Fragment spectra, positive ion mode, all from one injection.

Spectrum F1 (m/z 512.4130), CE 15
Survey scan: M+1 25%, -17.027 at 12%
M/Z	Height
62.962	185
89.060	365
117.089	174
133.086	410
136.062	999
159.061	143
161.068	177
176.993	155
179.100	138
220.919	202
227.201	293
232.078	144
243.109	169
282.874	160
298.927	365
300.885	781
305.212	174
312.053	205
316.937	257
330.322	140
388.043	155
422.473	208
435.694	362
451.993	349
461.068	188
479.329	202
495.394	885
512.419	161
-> Best ion formula, uncertain: C26H58NO8+. The call may need more than this one scan. Some main peaks are unassigned, so the spectrum may be mixed. Elutes at 1904 s.

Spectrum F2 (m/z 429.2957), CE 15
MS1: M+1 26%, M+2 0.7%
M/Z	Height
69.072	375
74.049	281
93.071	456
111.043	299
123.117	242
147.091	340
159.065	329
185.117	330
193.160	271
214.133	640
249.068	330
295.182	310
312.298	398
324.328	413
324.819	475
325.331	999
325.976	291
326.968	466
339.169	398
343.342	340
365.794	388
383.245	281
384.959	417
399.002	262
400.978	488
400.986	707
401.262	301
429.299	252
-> Neutral losses: C2H4 to 401.262. Small ions: 93.071 C7H9+. Elutes at 1896 s.

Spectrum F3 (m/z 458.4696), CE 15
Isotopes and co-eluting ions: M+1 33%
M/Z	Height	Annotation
91.056	14
95.084	13
175.943	11
198.223	36	C13H28N+
199.227	46
212.237	302	C14H30N+
213.239	52
222.102	14
243.769	15
264.831	12
325.918	16
366.408	517	C25H52N+
367.406	65
367.416	97
368.417	28
458.470	999	precursor
-> Ion C32H60N+, likely [M]+ of C32H60N; structure open. Class: Benzene and substituted derivatives. Elutes at 1890 s.
Ranked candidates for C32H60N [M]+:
- benzyl-didodecyl-methylazanium, CCCCCCCCCCCC[N+](C)(CCCCCCCCCCCC)Cc1ccccc1 38%
- benzyl-dimethyl-tricosylazanium, CCCCCCCCCCCCCCCCCCCCCCC[N+](C)(C)Cc1ccccc1 23%
- not listed 39%

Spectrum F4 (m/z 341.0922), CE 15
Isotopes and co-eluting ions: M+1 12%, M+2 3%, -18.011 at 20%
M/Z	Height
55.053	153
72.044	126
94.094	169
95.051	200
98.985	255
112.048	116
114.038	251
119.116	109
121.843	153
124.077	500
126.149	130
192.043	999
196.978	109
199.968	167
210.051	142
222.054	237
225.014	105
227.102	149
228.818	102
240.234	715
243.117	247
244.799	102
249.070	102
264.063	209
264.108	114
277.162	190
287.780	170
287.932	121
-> Neutral losses: H3PO4 to 243.117. Small ions: 124.077 C7H10NO+, 119.116 C5H15N2O+, 72.044 C3H6NO+, 55.053 C4H7+. Elutes at 1894 s.

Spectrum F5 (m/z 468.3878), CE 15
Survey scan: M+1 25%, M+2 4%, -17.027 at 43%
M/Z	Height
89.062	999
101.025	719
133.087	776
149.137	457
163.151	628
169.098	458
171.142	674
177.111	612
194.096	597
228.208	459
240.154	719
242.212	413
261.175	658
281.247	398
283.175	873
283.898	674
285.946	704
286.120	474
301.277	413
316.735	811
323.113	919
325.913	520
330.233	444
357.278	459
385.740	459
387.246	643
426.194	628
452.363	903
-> Best ion formula, uncertain: C24H54NO7+. The call may need more than this one scan. Some main peaks are unassigned, so the spectrum may be mixed. Elutes at 1906 s.

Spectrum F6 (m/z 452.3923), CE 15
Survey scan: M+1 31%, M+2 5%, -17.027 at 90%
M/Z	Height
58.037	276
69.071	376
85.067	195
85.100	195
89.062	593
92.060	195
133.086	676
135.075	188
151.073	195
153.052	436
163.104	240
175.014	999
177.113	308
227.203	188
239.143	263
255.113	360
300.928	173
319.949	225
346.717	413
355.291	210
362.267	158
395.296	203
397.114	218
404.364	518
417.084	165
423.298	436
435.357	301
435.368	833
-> Neutral losses: NH3 to 435.368. Small ions: 85.100 C6H13+, 69.071 C5H9+. Elutes at 1898 s.

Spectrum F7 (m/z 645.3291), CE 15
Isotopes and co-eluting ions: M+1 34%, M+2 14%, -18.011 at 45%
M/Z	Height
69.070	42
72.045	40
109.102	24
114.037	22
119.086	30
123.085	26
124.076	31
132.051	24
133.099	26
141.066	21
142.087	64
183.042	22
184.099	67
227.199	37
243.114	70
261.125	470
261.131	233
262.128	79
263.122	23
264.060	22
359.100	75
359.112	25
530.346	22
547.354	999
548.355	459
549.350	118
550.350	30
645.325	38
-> Neutral losses: H3PO4 to 547.354. Small ions: 142.087 C7H12NO2+. Elutes at 1903 s.

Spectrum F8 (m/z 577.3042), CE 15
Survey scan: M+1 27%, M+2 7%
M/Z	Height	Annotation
97.999	39
98.025	24
112.076	38
114.036	60	C5H8NS+
124.076	69	C7H10NO+
165.032	44
166.087	100
167.091	44
192.042	739
193.045	36
210.050	67
215.123	26
222.052	157
243.115	79
243.121	27
264.063	793
265.066	107
323.082	186	C11H20N2O5PS+
324.083	32
337.024	80	C10H14N2O7PS+
341.093	999	C11H22N2O6PS+
342.095	161
343.082	25
343.089	35
343.099	37
469.115	35
525.178	44
577.303	28	precursor
-> Best ion formula, uncertain: C27H50N2O7PS+. Another ion of the same compound would help confirm this. Elutes at 1891 s.

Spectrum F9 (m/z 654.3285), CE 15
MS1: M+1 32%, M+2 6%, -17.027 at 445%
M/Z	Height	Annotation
141.069	23
147.117	42	C11H15+
163.017	37
239.045	33
239.051	22
283.263	28
337.022	330
338.025	29
393.084	190	C15H23O8P2+
394.088	30
413.052	40	C17H19O8P2+
469.114	152	C21H27O8P2+
525.177	431	C25H35O8P2+
526.179	157
527.183	40
581.239	985	C29H43O8P2+
582.243	322
583.245	69
637.302	999	C33H51O8P2+
638.305	342
639.306	56
639.321	31
-> Best ion formula, uncertain: C33H54NO8P2+. This scan alone may not settle the call. Elutes at 1889 s.

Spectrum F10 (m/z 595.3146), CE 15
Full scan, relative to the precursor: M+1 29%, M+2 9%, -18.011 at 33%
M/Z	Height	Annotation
98.023	20
98.985	22
99.056	23
112.077	21
113.060	29
142.087	65	C7H12NO2+
159.058	57
184.097	41	C9H14NO3+
243.116	76
261.126	617
262.125	20
262.131	76
263.127	21
341.093	30
359.103	57	C11H24N2O7PS+
497.338	999	C27H49N2O4S+
498.342	299
499.340	58
499.353	35
595.315	69	precursor
-> Ion C27H52N2O8PS+, likely [M+H]+ of C27H51N2O8PS; structure open. Class: Carboxylic acids and derivatives. Elutes at 1888 s.
Ranked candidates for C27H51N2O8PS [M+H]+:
- CCCCCCC=CCCCCCCCC(=O)SCCNC(=O)CCNC(=O)C(O)C(C)(C)COP(=O)(O)O 33%
- not listed 67%

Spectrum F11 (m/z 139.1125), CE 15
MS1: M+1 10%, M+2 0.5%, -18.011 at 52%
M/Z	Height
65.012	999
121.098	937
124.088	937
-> The ion is C9H15O+. Possibly formed in the source. Some main peaks are unassigned, so the spectrum may be mixed. Elutes at 1906 s.

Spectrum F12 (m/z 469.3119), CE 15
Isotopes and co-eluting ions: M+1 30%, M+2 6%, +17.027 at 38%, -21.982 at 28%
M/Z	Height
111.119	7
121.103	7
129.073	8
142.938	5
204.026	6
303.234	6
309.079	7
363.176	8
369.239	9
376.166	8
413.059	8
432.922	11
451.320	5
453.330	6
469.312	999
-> Best ion formula, uncertain: C24H46NaO7+. Another ion of the same compound would help confirm this. Elutes at 1887 s.

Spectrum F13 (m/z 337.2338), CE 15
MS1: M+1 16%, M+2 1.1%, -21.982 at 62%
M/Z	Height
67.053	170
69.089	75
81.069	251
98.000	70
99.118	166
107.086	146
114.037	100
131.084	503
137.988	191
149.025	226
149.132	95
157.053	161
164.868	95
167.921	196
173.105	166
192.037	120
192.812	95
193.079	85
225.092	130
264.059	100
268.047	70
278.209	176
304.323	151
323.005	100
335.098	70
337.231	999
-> The ion is C18H34NaO4+. Another ion of the same compound would help confirm this. Elutes at 1902 s.

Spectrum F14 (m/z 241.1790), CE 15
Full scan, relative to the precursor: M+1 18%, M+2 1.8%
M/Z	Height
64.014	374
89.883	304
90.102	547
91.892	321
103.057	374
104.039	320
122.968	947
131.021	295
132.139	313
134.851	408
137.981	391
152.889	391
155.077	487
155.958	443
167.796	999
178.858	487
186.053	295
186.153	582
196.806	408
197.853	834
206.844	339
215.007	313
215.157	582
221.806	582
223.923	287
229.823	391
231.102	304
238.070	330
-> Small ions: 132.139 C7H18NO+, 90.102 C3H12N3+. Elutes at 1901 s.

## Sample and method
Instrument: Waters SYNAPT G2-S
